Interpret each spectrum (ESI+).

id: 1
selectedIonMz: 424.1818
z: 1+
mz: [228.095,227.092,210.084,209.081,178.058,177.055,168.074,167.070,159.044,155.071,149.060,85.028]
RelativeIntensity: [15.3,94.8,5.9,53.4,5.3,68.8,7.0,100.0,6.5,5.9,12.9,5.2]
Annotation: [M+NH4]+ of C17H26O11; a weak lead is COc1cc(C(O)C(CO)OC2OC(CO)C(O)C(O)C2O)cc(OC)c1O or something close to it. Confidence 0.51. Retention time: 24 s.
Structure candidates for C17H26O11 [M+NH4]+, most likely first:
  COc1cc(C(O)C(O)CO)cc(OC)c1OC1OC(CO)C(O)C(O)C1O 15%
  COc1cc(C(O)C(CO)OC2OC(CO)C(O)C(O)C2O)cc(OC)c1O 13%
  COc1cc(C(OC2OC(CO)C(O)C(O)C2O)C(O)CO)cc(OC)c1O 12%
  COc1cc(C(O)C(O)COC2OC(CO)C(O)C(O)C2O)cc(OC)c1O 3%
  other 57%

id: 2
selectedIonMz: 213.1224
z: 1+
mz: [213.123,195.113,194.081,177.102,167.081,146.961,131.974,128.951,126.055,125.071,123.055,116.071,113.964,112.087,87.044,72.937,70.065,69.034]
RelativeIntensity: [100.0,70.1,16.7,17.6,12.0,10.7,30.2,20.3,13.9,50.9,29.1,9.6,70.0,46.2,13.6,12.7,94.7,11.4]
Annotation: Losses from the precursor: H2O to 195.113, 2 H2O to 177.102, C2H6O to 167.081. [M+H]+ of C10H16N2O3; a weak lead is Pro-Pro, O=C(O)C1CCCN1C(=O)C1CCCN1 or something close to it. Confidence 0.61. Retention time: 24 s.
Structure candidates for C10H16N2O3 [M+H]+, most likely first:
  Pro-Pro, O=C(O)C1CCCN1C(=O)C1CCCN1 61%
  other 39%

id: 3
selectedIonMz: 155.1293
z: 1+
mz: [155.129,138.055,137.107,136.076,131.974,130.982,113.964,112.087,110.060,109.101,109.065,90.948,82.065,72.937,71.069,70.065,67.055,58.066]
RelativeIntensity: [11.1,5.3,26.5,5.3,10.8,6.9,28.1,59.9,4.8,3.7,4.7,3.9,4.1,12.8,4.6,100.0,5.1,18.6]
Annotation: C7H15N4+; most likely C7H14N4 as [M+H]+. No structure assigned. This scan alone may not settle the call. Confidence 0.76. Retention time: 24 s.

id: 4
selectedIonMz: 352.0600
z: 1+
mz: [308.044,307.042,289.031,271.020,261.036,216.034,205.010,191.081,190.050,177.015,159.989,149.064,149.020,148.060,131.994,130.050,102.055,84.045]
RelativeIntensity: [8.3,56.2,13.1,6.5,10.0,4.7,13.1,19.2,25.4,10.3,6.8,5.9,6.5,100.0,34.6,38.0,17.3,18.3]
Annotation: Low-mass fragments fit 130.050 C5H8NO3+, 102.055 C4H8NO2+, 84.045 C4H6NO+. Commonly read as 84.045 (glutamate or glutamine fragment), though other structures fit. Retention time: 25 s.

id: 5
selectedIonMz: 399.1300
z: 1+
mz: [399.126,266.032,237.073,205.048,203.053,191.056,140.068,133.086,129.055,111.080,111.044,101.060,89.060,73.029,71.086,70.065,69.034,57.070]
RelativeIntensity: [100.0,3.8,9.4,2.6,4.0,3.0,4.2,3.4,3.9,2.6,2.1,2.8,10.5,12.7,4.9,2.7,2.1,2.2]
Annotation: Low-mass fragments fit 111.044 C6H7O2+, 89.060 C4H9O2+, 73.029 C3H5O2+, 71.086 C5H11+, 70.065 C4H8N+, 69.034 C4H5O+, 57.070 C4H9+. Commonly read as 89.060 (polyethylene glycol unit), 70.065 (proline immonium), though other structures fit. Retention time: 25 s.

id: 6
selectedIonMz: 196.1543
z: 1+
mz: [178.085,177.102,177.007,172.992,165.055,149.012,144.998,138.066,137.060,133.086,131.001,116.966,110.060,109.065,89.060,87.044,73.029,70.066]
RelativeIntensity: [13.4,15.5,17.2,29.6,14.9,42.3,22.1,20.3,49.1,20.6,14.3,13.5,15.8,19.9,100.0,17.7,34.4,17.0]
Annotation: [M+NH4]+ of C8H18O4; best candidate, uncertain: 2-[2-(2-Ethoxyethoxy)ethoxy]ethanol, CCOCCOCCOCCO. Retention time: 26 s.

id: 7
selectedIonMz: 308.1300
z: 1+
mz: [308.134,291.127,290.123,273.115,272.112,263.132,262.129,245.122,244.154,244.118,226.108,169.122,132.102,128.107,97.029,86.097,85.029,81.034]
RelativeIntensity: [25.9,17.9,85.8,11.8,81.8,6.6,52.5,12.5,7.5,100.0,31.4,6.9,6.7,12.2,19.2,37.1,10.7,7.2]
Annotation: Low-mass fragments fit 169.122 C10H17O2+, 97.029 C5H5O2+, 86.097 C5H12N+, 85.029 C4H5O2+, 81.034 C5H5O+. Commonly read as 86.097 (leucine or isoleucine immonium), though other structures fit. Retention time: 26 s.

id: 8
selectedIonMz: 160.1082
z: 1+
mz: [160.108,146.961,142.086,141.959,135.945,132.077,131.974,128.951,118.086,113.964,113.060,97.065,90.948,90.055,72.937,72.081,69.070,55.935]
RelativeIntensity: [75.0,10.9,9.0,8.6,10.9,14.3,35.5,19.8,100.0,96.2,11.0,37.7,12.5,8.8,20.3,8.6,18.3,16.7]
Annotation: Losses from the precursor: C2H4 to 132.077. C6H14N3O2+; most likely C6H13N3O2 as [M+H]+. No structure assigned. Retention time: 27 s.

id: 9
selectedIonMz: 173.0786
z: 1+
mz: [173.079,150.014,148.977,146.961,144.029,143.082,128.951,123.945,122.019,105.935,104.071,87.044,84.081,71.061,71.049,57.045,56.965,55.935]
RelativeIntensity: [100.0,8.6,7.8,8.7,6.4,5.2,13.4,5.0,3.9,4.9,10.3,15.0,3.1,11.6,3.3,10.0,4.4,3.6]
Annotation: Possibly a dimer of the ion at 87.044. Low-mass fragments fit 143.082 C6H11N2O2+, 104.071 C4H10NO2+, 71.061 C3H7N2+, 57.045 C2H5N2+. Retention time: 27 s.

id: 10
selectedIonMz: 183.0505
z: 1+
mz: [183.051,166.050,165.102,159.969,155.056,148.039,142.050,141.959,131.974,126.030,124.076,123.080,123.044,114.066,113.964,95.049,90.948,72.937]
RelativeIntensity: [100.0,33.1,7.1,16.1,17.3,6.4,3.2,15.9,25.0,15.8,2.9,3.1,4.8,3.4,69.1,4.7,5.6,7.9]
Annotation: Losses from the precursor: CO to 155.056. Best ion formula, uncertain: C6H7N4O3+. Retention time: 27 s.

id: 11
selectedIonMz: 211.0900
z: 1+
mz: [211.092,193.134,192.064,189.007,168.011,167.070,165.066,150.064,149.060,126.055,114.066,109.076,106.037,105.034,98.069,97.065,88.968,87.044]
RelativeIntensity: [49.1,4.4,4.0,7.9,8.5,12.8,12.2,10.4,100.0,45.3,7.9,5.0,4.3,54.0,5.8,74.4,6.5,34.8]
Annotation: Low-mass fragments fit 114.066 C4H8N3O+, 109.076 C6H9N2+, 97.065 C6H9O+. Retention time: 28 s.

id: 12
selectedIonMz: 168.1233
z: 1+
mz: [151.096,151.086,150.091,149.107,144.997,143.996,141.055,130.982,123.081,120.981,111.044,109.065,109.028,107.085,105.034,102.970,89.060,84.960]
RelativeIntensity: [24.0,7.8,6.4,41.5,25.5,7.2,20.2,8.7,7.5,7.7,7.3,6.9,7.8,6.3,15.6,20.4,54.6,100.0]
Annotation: Losses from the precursor: NH3 to 151.096. Ion formula C6H18NO4+; adduct and structure open. Much of the strong signal is not assigned to this ion. Retention time: 28 s.

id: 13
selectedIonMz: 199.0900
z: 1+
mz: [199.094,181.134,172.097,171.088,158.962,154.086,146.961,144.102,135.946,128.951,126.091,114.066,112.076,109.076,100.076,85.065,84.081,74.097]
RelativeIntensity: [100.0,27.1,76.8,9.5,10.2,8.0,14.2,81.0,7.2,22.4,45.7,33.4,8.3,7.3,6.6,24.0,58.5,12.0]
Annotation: Low-mass fragments fit 112.076 C6H10NO+, 109.076 C6H9N2+, 100.076 C5H10NO+, 85.065 C5H9O+, 84.081 C5H10N+, 74.097 C4H12N+. Commonly read as 84.081 (lysine or pipecolate immonium), though other structures fit. Retention time: 28 s.

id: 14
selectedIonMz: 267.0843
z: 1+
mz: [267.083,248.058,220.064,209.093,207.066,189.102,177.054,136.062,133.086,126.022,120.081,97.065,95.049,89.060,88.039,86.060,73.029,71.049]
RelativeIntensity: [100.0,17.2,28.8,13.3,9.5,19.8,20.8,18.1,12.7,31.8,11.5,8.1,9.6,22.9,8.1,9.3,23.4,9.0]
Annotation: Low-mass fragments fit 133.086 C6H13O3+, 120.081 C8H10N+, 95.049 C6H7O+, 89.060 C4H9O2+, 88.039 C3H6NO2+, 86.060 C4H8NO+, 73.029 C3H5O2+, 71.049 C4H7O+. Commonly read as 133.086 (polyethylene glycol unit), 120.081 (phenylalanine immonium), 89.060 (polyethylene glycol unit), though other structures fit. Retention time: 29 s.

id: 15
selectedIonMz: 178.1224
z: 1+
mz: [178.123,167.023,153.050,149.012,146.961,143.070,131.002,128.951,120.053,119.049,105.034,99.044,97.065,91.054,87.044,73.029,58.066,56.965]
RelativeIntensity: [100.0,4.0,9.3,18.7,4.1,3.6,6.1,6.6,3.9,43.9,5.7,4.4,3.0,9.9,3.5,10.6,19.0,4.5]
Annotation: Losses from the precursor: C3H9N to 119.049. C11H16NO+; most likely C11H16NO as [M]+. No structure assigned. Confidence 0.80. Retention time: 29 s.
Structure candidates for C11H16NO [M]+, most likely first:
  trimethyl(phenacyl)azanium, C[N+](C)(C)CC(=O)c1ccccc1 50%
  other 50%

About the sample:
Source: Homo sapiens
MS platform: Q Exactive
Method: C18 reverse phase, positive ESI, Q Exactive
Material: feces
Time: day 1
Extract: ethanol-water (9:1)
Repository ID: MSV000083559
